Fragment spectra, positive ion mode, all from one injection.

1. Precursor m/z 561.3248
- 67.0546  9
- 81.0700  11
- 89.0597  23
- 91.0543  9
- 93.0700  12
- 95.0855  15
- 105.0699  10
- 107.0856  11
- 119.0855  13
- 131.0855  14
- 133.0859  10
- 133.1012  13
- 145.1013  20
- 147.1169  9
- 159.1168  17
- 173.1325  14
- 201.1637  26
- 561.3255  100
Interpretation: Ion formula probably C26H50NaO11+. Another ion of the same compound would help confirm this. (p = 0.57). tR 5.8 min.
Peaks: m/z 561.3255 C26H50NaO11+ (precursor); m/z 201.1637 C15H21+; m/z 173.1325 C13H17+; m/z 159.1168 C12H15+; m/z 147.1169 C11H15+; m/z 145.1013 C11H13+; m/z 131.0855 C10H11+; m/z 119.0855 C9H11+; m/z 107.0856 C8H11+; m/z 105.0699 C8H9+; m/z 95.0855 C7H11+; m/z 93.0700 C7H9+; m/z 91.0543 C7H7+; m/z 89.0597 C4H9O2+; m/z 81.0700 C6H9+; m/z 67.0546 C5H7+

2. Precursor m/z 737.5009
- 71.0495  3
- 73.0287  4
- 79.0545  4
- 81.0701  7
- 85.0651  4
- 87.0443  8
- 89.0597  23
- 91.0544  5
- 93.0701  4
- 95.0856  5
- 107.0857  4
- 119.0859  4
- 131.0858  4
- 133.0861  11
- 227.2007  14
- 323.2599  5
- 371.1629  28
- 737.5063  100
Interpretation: Ion formula probably C36H74NaO13+. Another ion of the same compound would help confirm this. (p = 0.83). tR 5.8 min.
Peaks: m/z 737.5063 C36H74NaO13+ (precursor); m/z 227.2007 C14H27O2+; m/z 131.0858 C10H11+; m/z 119.0859 C9H11+; m/z 107.0857 C8H11+; m/z 95.0856 C7H11+; m/z 93.0701 C7H9+; m/z 91.0544 C7H7+; m/z 89.0597 C4H9O2+; m/z 87.0443 C4H7O2+; m/z 85.0651 C5H9O+; m/z 81.0701 C6H9+; m/z 79.0545 C6H7+; m/z 73.0287 C3H5O2+; m/z 71.0495 C4H7O+

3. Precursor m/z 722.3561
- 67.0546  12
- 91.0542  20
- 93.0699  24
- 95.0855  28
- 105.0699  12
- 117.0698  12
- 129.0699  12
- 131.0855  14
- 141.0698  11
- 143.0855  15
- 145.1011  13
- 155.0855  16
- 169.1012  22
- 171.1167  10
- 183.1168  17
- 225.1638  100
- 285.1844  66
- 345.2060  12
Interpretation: Formula candidates: C33H56NO16+, score 0.15. By mass alone: 171.1167 C13H15+, 169.1012 C13H13+, 155.0855 C12H11+, 145.1011 C11H13+, 143.0855 C11H11+, 141.0698 C11H9+, 131.0855 C10H11+, 129.0699 C10H9+, 117.0698 C9H9+, 105.0699 C8H9+, 95.0855 C7H11+, 93.0699 C7H9+, 91.0542 C7H7+, 67.0546 C5H7+. Commonly read as 91.0542 (benzyl or tropylium), though other structures fit. tR 5.8 min.

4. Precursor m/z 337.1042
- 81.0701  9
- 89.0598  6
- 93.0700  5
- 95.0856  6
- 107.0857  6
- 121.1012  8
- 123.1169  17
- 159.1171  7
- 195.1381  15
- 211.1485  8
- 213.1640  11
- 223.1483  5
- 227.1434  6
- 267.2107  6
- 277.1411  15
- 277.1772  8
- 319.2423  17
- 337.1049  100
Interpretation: The ion is C18H18NaO5+. Another ion of the same compound would help confirm this. tR 5.7 min.

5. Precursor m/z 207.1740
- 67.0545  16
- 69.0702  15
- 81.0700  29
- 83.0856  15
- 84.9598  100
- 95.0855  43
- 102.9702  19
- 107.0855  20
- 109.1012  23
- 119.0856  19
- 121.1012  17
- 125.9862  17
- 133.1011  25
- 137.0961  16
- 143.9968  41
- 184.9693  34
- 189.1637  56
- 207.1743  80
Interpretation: C14H23O+; most likely C14H22O as [M+H]+. No structure assigned. (p = 0.75). tR 5.9 min.
Peaks: m/z 207.1743 C14H23O+ (precursor); m/z 189.1637 C14H21+ (loss of H2O); m/z 137.0961 C9H13O+ (loss of C5H10); m/z 121.1012 C9H13+ (loss of C5H10O); m/z 119.0856 C9H11+ (loss of C5H12O); m/z 109.1012 C8H13+ (loss of C6H10O); m/z 107.0855 C8H11+; m/z 95.0855 C7H11+; m/z 83.0856 C6H11+; m/z 81.0700 C6H9+; m/z 69.0702 C5H9+; m/z 67.0545 C5H7+

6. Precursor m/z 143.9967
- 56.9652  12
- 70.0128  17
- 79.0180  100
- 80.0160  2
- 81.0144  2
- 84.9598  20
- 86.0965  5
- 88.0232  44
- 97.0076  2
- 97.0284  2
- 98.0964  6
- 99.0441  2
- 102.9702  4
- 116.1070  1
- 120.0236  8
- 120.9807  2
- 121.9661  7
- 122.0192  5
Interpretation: By mass alone: 79.0180 C5H3O+. tR 5.9 min.

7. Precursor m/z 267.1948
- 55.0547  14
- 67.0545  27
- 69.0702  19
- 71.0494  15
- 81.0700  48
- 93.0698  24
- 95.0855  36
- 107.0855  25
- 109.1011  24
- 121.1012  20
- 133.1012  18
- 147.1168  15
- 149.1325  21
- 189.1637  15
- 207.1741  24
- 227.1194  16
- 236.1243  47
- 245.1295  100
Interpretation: C16H27O3+; most likely C16H26O3 as [M+H]+. No structure assigned. (p = 0.80). tR 5.8 min.
Peaks: m/z 207.1741 C14H23O+ (loss of C2H4O2); m/z 189.1637 C14H21+ (loss of C2H6O3); m/z 149.1325 C11H17+; m/z 147.1168 C11H15+; m/z 121.1012 C9H13+; m/z 109.1011 C8H13+; m/z 107.0855 C8H11+; m/z 95.0855 C7H11+; m/z 93.0698 C7H9+; m/z 81.0700 C6H9+; m/z 71.0494 C4H7O+; m/z 69.0702 C5H9+; m/z 67.0545 C5H7+; m/z 55.0547 C4H7+

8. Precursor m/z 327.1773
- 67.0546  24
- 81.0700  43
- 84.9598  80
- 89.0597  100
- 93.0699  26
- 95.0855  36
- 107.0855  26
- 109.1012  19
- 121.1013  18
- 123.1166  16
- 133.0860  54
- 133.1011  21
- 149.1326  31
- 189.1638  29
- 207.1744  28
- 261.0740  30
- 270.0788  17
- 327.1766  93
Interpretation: Ion formula probably C15H28NaO6+. Another ion of the same compound would help confirm this. (p = 0.78). tR 5.8 min.
Peaks: m/z 327.1766 C15H28NaO6+ (precursor); m/z 207.1744 C14H23O+; m/z 189.1638 C14H21+; m/z 149.1326 C11H17+; m/z 123.1166 C9H15+; m/z 121.1013 C9H13+; m/z 109.1012 C8H13+; m/z 107.0855 C8H11+; m/z 95.0855 C7H11+; m/z 93.0699 C7H9+; m/z 89.0597 C4H9O2+; m/z 81.0700 C6H9+; m/z 67.0546 C5H7+

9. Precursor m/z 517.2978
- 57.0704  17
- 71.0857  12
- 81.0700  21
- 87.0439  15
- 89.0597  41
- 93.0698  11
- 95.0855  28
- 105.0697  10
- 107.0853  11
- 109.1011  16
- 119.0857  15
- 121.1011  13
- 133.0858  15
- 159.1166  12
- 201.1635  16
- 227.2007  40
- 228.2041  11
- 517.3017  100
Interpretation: Ion formula probably C24H46NaO10+. Another ion of the same compound would help confirm this. (p = 0.66). tR 5.8 min.
Peaks: m/z 517.3017 C24H46NaO10+ (precursor); m/z 227.2007 C14H27O2+; m/z 201.1635 C15H21+; m/z 159.1166 C12H15+; m/z 121.1011 C9H13+; m/z 119.0857 C9H11+; m/z 109.1011 C8H13+; m/z 107.0853 C8H11+; m/z 105.0697 C8H9+; m/z 95.0855 C7H11+; m/z 93.0698 C7H9+; m/z 89.0597 C4H9O2+; m/z 87.0439 C4H7O2+; m/z 81.0700 C6H9+; m/z 71.0857 C5H11+; m/z 57.0704 C4H9+

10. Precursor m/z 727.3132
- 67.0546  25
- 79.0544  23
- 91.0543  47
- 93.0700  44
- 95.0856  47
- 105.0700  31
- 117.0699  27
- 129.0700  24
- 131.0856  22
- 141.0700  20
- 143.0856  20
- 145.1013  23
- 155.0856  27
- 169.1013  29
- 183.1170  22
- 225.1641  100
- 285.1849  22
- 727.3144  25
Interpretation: Formula candidates: C30H51N2O18+, score 0.74; C42H47O11+, score 0.12; C35H51O16+, score 0.08. Assuming C30H51N2O18+: main product ions: 285.1849 C19H25O2+, 225.1641 C17H21+, 183.1170 C14H15+, 169.1013 C13H13+, 155.0856 C12H11+, 145.1013 C11H13+, 143.0856 C11H11+, 141.0700 C11H9+, 131.0856 C10H11+, 129.0700 C10H9+, 117.0699 C9H9+, 105.0700 C8H9+, 95.0856 C7H11+, 93.0700 C7H9+, 91.0543 C7H7+, 79.0544 C6H7+, 67.0546 C5H7+. tR 5.8 min.

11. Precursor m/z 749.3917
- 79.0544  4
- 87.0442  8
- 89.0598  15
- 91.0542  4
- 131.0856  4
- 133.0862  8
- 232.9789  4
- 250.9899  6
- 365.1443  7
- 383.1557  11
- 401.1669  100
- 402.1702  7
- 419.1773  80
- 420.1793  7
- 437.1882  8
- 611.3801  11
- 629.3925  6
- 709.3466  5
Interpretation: By mass alone: 89.0598 C4H9O2+, 87.0442 C4H7O2+. Commonly read as 89.0598 (polyethylene glycol unit), though other structures fit. tR 5.8 min.

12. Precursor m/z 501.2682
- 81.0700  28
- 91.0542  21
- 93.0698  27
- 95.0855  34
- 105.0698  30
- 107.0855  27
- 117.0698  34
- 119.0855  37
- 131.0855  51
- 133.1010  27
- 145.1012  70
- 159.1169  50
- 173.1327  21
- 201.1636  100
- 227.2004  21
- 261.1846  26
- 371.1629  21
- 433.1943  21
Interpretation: Ion formula probably C25H41O10+. (p = 0.59). tR 5.8 min.
Peaks: m/z 261.1846 C17H25O2+; m/z 227.2004 C14H27O2+; m/z 201.1636 C15H21+; m/z 173.1327 C13H17+; m/z 159.1169 C12H15+; m/z 145.1012 C11H13+; m/z 131.0855 C10H11+; m/z 119.0855 C9H11+; m/z 117.0698 C9H9+; m/z 107.0855 C8H11+; m/z 105.0698 C8H9+; m/z 95.0855 C7H11+; m/z 93.0698 C7H9+; m/z 91.0542 C7H7+; m/z 81.0700 C6H9+

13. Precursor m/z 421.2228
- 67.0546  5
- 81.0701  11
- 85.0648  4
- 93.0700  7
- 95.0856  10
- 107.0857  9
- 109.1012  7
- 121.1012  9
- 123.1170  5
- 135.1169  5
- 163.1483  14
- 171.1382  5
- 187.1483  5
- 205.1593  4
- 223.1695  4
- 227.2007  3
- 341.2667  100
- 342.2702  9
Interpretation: Ion formula probably C18H38NaO7S+. (p = 0.67). tR 5.8 min.
Ranked candidates for C18H38O7S [M+Na]+: 2-[2-(2-dodecoxyethoxy)ethoxy]ethyl hydrogen sulfate, CCCCCCCCCCCCOCCOCCOCCOS(=O)(=O)O 0.35; none of these 0.65
Peaks: m/z 341.2667 C18H38NaO4+ (loss of SO3); m/z 223.1695 C14H23O2+; m/z 187.1483 C14H19+; m/z 171.1382 C10H19O2+; m/z 163.1483 C12H19+; m/z 135.1169 C10H15+; m/z 123.1170 C9H15+; m/z 121.1012 C9H13+; m/z 109.1012 C8H13+; m/z 107.0857 C8H11+; m/z 95.0856 C7H11+; m/z 93.0700 C7H9+; m/z 81.0701 C6H9+; m/z 67.0546 C5H7+

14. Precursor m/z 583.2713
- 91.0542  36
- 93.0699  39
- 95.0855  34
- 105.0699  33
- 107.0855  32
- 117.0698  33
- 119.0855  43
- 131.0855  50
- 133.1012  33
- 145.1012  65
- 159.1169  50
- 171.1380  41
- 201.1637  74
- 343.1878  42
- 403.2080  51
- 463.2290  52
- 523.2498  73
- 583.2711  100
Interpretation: C27H44NaO12+; most likely C27H44O12 as [M+Na]+. No structure assigned. Another ion of the same compound would help confirm this. (p = 0.84). tR 5.8 min.
Peaks: m/z 583.2711 C27H44NaO12+ (precursor); m/z 523.2498 C25H40NaO10+ (loss of C2H4O2); m/z 463.2290 C23H36NaO8+; m/z 403.2080 C21H32NaO6+; m/z 343.1878 C19H28NaO4+; m/z 201.1637 C15H21+; m/z 171.1380 C10H19O2+; m/z 159.1169 C12H15+; m/z 145.1012 C11H13+; m/z 131.0855 C10H11+; m/z 119.0855 C9H11+; m/z 117.0698 C9H9+; m/z 107.0855 C8H11+; m/z 105.0699 C8H9+; m/z 95.0855 C7H11+; m/z 93.0699 C7H9+; m/z 91.0542 C7H7+

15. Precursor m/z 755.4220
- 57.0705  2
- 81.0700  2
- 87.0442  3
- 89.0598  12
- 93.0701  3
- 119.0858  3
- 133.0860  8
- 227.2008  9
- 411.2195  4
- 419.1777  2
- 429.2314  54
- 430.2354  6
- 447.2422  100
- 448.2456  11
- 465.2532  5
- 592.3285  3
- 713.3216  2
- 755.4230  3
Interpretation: By mass alone: 89.0598 C4H9O2+. tR 5.7 min.

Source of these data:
Species: Homo sapiens
Instrument: Q Exactive
Study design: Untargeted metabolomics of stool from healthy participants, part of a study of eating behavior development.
Material: stool
Clinical group: healthy
Extract: ethanol-water (9:1)
Method: C18 RP-UHPLC, Q Exactive, positive mode
Project: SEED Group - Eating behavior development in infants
Keywords: Metabolomics
Repository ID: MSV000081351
